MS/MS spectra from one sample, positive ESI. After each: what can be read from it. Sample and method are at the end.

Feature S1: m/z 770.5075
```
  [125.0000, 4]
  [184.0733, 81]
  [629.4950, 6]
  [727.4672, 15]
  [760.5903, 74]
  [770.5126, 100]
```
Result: Best ion formula, uncertain: C45H73NO7P+. A better scan would help confirm this. Confidence 0.70. Elutes at 6.5 min.

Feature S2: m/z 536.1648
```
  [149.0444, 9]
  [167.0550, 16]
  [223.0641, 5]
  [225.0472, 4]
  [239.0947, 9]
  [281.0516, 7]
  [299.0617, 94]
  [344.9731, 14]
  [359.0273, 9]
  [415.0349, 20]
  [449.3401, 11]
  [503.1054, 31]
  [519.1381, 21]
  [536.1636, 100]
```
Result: Reads as siloxane background ion. Confidence 0.95. Elutes at 6.9 min.

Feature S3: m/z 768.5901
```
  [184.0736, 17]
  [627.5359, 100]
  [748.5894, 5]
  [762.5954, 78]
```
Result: Best ion formula, uncertain: C44H83NO7P+. Confidence 0.82. Elutes at 6.7 min.

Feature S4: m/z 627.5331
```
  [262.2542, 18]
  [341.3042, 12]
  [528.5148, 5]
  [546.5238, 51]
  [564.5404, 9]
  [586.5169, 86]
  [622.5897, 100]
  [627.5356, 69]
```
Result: Reads as inorganic or metal-containing ion. Confidence 0.80. Elutes at 6.9 min.

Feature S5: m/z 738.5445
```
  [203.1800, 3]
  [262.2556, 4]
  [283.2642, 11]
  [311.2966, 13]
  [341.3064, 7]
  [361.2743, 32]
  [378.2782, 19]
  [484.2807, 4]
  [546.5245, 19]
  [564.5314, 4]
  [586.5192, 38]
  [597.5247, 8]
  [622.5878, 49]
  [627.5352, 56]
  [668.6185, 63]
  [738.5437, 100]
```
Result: Ion formula C42H77NO7P+; adduct and structure open. Confidence 0.92. Elutes at 6.9 min.

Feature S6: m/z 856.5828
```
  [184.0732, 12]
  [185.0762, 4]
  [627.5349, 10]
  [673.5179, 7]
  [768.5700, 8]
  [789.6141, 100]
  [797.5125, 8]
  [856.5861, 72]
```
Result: Best ion formula, uncertain: C48H84NNaO8P+. Elutes at 6.7 min.

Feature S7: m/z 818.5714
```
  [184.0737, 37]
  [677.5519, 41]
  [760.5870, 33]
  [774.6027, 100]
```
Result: Ion formula C47H81NO8P+; adduct and structure open. Elutes at 6.9 min.

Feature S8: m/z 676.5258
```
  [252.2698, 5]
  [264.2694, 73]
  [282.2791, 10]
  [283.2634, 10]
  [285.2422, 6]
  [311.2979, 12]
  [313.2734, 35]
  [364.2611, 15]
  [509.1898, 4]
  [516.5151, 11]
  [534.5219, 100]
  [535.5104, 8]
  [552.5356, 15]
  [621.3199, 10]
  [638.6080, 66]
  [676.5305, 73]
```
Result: A weak lead: PE O-32:1, C37H74NO7P, [M+H]+. A better scan would help confirm this. Confidence 0.51. Elutes at 7.0 min.

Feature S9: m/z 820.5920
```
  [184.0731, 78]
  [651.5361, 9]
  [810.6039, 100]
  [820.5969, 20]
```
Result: Best ion formula, uncertain: C47H83NO8P+. Some main peaks are unassigned, so the spectrum may be mixed. Elutes at 6.8 min.

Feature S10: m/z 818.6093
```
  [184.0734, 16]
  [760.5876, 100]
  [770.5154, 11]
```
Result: Best ion formula, uncertain: C48H85NO7P+. A better scan would help confirm this. Some main peaks are unassigned, so the spectrum may be mixed. Elutes at 6.5 min.

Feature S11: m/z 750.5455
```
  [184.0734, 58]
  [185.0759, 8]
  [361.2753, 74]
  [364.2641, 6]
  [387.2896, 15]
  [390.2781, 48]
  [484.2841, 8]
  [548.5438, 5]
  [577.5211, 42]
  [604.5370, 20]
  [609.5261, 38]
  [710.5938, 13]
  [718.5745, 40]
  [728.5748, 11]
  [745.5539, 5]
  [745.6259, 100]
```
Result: Ion formula C43H77NO7P+; adduct and structure open. Class: Glycerophospholipids. Confidence 1.00. Elutes at 6.8 min.

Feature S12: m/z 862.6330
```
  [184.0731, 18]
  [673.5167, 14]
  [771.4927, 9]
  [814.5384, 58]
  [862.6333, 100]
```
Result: Best ion formula, uncertain: C50H89NO8P+. Elutes at 6.8 min.

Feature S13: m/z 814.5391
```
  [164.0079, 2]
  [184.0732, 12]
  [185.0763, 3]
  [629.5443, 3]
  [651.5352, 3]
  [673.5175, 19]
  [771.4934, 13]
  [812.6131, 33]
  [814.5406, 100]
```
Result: Best ion formula, uncertain: C45H78NNaO8P+. Confidence 0.82. Elutes at 6.8 min.

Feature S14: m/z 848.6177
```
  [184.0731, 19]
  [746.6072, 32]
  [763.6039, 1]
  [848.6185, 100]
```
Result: Best ion formula, uncertain: C49H87NO8P+. Elutes at 7.0 min.

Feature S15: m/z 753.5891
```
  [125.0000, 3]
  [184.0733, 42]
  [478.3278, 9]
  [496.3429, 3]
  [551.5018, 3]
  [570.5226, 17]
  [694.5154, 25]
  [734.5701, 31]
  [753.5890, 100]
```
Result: Best ion formula, uncertain: C41H83N2NaO6P+. Confidence 0.78. Elutes at 6.4 min.

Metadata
Run type: pooled QC
Study: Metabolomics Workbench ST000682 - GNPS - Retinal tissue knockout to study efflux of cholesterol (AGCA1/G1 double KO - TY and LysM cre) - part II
